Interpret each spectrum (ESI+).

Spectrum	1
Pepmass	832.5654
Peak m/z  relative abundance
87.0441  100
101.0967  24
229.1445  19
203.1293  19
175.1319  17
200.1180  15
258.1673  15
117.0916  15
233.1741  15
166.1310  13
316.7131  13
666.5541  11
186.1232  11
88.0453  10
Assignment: Fragments with one fitting formula: 117.0916 C6H13O2+, 101.0967 C6H13O+, 87.0441 C4H7O2+. No formula scored well. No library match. Retention 553 s.

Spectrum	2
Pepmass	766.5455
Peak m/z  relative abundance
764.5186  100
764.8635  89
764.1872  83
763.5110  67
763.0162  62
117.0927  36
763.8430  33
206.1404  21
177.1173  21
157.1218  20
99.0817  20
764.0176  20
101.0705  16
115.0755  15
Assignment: Fragments with one fitting formula: 115.0755 C6H11O2+, 101.0705 C4H9N2O+. No formula scored well. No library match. Retention 554 s.

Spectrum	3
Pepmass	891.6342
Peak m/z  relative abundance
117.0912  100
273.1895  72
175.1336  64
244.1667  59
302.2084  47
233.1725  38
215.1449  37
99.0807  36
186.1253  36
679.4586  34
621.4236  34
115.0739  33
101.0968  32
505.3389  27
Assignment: Fragments with one fitting formula: 117.0912 C6H13O2+, 101.0968 C6H13O+, 99.0807 C6H11O+. No formula scored well. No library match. Retention 557 s.

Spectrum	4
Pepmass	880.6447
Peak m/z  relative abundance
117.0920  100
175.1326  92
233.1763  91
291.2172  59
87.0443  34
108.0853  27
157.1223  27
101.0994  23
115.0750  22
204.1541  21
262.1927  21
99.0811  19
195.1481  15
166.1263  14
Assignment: Fragments with one fitting formula: 157.1223 C9H17O2+, 99.0811 C6H11O+, 87.0443 C4H7O2+. No formula scored well. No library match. Retention 558 s.

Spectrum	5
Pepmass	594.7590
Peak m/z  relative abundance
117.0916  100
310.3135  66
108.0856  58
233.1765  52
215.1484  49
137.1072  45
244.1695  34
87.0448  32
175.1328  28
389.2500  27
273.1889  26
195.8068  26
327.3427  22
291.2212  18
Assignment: Fragments with one fitting formula: 137.1072 C8H13N2+, 117.0916 C6H13O2+, 87.0448 C4H7O2+. No formula scored well. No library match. Retention 558 s.

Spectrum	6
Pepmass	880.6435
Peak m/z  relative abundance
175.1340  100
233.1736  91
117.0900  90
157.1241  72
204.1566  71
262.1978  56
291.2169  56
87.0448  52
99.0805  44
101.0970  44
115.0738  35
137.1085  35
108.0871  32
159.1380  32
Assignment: Fragments with one fitting formula: 159.1380 C9H19O2+, 99.0805 C6H11O+, 87.0448 C4H7O2+. No formula scored well. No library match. Retention 558 s.

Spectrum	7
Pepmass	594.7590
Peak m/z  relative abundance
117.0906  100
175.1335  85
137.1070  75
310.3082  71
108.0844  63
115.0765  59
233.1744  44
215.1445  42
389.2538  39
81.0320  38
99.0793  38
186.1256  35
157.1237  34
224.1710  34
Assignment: Fragments with one fitting formula: 137.1070 C8H13N2+. No formula scored well. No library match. Retention 559 s.

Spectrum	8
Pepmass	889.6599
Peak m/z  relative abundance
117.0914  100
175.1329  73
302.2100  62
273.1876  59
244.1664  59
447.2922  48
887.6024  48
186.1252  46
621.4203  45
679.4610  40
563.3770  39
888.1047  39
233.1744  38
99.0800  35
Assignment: Fragments with one fitting formula: 117.0914 C6H13O2+. No formula scored well. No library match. Retention 560 s.

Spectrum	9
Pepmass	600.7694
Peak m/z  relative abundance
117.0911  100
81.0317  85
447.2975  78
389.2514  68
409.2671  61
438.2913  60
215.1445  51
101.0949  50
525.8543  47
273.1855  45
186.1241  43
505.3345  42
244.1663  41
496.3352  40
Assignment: Fragments with one fitting formula: 117.0911 C6H13O2+. No formula scored well. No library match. Retention 561 s.

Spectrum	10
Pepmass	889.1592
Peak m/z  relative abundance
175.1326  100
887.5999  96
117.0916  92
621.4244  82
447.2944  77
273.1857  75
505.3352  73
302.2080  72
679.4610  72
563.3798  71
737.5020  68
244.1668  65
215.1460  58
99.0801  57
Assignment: Fragments with one fitting formula: 117.0916 C6H13O2+. No formula scored well. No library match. Retention 562 s.

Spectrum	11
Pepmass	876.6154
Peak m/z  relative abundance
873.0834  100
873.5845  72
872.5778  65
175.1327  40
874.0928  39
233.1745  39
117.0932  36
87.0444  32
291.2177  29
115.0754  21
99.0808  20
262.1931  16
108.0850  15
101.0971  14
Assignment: Fragments with one fitting formula: 115.0754 C6H11O2+, 99.0808 C6H11O+, 87.0444 C4H7O2+. No formula scored well. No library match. Retention 563 s.

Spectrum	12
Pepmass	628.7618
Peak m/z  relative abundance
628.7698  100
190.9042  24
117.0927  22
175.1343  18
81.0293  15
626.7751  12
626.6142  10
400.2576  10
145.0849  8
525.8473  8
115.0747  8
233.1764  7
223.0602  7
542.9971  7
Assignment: Likely inorganic or metal-containing ion. This scan alone may not settle the call. Retention 566 s.

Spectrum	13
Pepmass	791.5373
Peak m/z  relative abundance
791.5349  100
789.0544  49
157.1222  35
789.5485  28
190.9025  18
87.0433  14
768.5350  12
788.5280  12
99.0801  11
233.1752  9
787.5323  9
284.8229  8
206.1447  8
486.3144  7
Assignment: Fragments with one fitting formula: 87.0433 C4H7O2+. No formula scored well. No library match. Retention 567 s.

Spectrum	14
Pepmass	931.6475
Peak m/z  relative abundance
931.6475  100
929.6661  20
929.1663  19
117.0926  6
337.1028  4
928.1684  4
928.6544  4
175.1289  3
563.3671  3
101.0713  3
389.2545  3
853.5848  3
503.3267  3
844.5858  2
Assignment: Fragments with one fitting formula: 101.0713 C4H9N2O+. No formula scored well. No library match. Retention 567 s.

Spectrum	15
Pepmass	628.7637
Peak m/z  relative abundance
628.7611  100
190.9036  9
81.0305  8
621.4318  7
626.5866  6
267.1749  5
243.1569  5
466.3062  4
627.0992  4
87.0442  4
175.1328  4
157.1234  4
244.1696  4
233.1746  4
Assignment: Likely inorganic or metal-containing ion. This scan alone may not settle the call. Retention 567 s.

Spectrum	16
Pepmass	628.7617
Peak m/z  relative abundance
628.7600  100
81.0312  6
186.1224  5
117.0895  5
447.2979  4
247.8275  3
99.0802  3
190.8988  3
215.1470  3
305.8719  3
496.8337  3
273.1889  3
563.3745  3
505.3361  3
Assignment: Likely inorganic or metal-containing ion. This scan alone may not settle the call. Retention 569 s.

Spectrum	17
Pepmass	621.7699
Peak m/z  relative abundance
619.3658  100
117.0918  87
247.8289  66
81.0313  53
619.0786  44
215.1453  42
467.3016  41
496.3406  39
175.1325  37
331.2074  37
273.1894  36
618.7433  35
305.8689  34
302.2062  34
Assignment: Fragments with one fitting formula: 117.0918 C6H13O2+. No formula scored well. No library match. Retention 569 s.

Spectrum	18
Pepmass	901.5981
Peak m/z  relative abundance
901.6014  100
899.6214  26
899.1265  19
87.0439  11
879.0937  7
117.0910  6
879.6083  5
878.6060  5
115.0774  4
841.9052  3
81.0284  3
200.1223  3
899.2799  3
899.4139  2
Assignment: Fragments with one fitting formula: 117.0910 C6H13O2+, 87.0439 C4H7O2+. No formula scored well. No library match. Retention 571 s.

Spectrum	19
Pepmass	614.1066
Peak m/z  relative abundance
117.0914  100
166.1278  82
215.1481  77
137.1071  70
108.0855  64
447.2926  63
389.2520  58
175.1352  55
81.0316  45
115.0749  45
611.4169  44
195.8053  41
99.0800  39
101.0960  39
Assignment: Fragments with one fitting formula: 137.1071 C8H13N2+, 117.0914 C6H13O2+. No formula scored well. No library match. Retention 571 s.

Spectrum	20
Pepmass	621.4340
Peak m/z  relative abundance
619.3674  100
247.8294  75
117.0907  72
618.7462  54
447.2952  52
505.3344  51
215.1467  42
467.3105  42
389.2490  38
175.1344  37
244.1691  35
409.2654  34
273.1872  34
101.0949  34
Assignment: No formula scored well. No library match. Retention 572 s.

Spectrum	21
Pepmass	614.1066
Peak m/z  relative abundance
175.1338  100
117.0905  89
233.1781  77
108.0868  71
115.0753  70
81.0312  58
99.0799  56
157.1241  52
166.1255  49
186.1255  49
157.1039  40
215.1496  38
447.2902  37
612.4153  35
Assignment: Fragments with one fitting formula: 115.0753 C6H11O2+. No formula scored well. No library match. Retention 572 s.

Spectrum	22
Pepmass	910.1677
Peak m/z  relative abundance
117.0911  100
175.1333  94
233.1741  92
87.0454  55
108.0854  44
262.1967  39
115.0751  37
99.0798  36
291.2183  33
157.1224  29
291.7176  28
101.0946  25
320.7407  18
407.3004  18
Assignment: Fragments with one fitting formula: 157.1224 C9H17O2+, 117.0911 C6H13O2+. No formula scored well. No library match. Retention 573 s.

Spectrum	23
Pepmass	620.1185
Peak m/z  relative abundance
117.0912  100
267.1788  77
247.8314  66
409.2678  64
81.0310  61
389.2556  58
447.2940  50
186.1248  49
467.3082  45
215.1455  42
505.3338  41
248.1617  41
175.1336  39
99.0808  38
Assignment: Fragments with one fitting formula: 117.0912 C6H13O2+, 99.0808 C6H11O+. No formula scored well. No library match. Retention 575 s.

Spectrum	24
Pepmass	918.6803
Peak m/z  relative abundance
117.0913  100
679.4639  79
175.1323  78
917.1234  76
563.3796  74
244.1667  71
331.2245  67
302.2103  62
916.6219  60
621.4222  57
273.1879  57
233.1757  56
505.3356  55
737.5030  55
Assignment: Fragments with one fitting formula: 117.0913 C6H13O2+. No formula scored well. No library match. Retention 575 s.

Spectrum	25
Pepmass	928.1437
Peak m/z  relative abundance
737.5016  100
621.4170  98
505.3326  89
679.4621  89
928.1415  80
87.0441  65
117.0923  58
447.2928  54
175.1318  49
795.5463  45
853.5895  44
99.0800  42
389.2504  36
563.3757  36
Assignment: Fragments with one fitting formula: 87.0441 C4H7O2+. No formula scored well. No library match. Retention 577 s.

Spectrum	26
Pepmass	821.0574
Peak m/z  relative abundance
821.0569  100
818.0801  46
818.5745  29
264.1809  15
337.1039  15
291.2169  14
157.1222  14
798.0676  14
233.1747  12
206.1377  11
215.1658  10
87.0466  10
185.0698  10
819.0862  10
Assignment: Fragments with one fitting formula: 157.1222 C9H17O2+. No formula scored well. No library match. Retention 578 s.

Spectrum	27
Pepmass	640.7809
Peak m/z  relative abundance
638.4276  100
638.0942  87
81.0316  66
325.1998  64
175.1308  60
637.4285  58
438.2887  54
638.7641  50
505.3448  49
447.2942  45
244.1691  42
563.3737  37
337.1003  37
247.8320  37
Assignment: No formula scored well. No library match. Retention 582 s.

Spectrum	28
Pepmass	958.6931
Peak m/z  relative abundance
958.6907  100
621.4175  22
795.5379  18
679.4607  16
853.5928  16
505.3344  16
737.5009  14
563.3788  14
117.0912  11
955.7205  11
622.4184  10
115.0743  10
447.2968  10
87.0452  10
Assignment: Fragments with one fitting formula: 117.0912 C6H13O2+. No formula scored well. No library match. Retention 583 s.

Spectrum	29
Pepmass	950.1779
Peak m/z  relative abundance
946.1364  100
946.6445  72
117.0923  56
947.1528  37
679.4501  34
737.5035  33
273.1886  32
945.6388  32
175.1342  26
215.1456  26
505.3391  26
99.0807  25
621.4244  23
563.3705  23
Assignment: Fragments with one fitting formula: 99.0807 C6H11O+. No formula scored well. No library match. Retention 583 s.

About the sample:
Species: Homo sapiens
Instrument: maXis
Study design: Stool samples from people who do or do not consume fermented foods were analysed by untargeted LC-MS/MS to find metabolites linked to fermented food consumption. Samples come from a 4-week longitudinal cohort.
Material: feces
Project: Danone fermentation study
Keywords: fecal, fermentation, fermented foods
Accession: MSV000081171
